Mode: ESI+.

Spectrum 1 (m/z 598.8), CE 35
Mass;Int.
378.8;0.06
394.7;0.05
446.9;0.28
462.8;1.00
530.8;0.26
Likely inorganic or metal-containing ion. Estimated probability 0.65. It comes off at 628 s.

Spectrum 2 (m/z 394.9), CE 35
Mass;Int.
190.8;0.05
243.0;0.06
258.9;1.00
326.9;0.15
Likely inorganic or metal-containing ion. Estimated probability 0.65. It comes off at 628 s.

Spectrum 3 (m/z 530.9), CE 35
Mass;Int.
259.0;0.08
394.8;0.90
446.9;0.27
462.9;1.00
Likely inorganic or metal-containing ion. Estimated probability 0.65. It comes off at 628 s.

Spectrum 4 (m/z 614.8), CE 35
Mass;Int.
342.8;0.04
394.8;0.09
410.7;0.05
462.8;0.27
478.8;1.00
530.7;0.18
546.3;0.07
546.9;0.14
Likely inorganic or metal-containing ion. Estimated probability 0.65. It comes off at 631 s.

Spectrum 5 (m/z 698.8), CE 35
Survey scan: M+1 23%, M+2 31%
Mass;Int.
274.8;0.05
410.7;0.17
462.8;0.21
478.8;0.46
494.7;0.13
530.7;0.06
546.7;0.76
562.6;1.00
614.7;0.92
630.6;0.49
Likely inorganic or metal-containing ion. Estimated probability 0.65. It comes off at 636 s.

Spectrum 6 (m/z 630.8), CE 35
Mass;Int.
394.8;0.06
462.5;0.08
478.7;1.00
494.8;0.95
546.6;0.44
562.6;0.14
Likely inorganic or metal-containing ion. Estimated probability 0.65. It comes off at 637 s.

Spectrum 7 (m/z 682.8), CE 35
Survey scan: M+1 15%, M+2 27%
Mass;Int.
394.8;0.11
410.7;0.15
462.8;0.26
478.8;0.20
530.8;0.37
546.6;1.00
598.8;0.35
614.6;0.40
Likely inorganic or metal-containing ion. Estimated probability 0.65. It comes off at 637 s.

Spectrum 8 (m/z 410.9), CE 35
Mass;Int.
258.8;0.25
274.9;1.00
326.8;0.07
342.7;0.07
Likely inorganic or metal-containing ion. Estimated probability 0.65. It comes off at 647 s.

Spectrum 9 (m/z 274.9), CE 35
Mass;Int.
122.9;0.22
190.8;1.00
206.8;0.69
Likely inorganic or metal-containing ion. A better scan would help confirm this. Estimated probability 0.78. It comes off at 651 s.

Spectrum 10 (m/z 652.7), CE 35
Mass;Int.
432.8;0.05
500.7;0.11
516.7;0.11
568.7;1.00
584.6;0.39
Likely inorganic or metal-containing ion. Estimated probability 0.65. It comes off at 652 s.

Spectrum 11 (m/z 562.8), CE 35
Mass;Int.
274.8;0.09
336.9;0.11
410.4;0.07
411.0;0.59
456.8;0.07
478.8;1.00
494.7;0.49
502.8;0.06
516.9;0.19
Likely inorganic or metal-containing ion. Estimated probability 0.65. It comes off at 655 s.

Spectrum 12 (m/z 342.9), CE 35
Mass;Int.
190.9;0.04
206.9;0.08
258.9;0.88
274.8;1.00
Likely inorganic or metal-containing ion. Estimated probability 0.65. It comes off at 656 s.

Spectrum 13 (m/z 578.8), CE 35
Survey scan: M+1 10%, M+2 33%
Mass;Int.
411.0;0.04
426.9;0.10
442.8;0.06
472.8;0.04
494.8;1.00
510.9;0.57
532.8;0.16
Likely inorganic or metal-containing ion. Estimated probability 0.65. It comes off at 659 s.

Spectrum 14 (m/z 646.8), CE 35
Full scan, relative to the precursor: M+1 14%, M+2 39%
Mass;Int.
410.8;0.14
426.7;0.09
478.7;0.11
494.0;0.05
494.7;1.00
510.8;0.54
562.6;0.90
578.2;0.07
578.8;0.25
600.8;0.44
Likely inorganic or metal-containing ion. Estimated probability 0.65. It comes off at 659 s.

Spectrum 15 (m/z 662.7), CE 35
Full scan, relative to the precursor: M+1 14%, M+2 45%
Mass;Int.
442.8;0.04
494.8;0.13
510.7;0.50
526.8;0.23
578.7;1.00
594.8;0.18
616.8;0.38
Likely inorganic or metal-containing ion. Estimated probability 0.65. It comes off at 660 s.

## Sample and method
Listed for the study as a whole: food metagenome, blank sample
MS platform: LTQ-FT (Thermo Fisher Scientific)
This injection: organism: food metagenome; food: Liquid milk
Dataset: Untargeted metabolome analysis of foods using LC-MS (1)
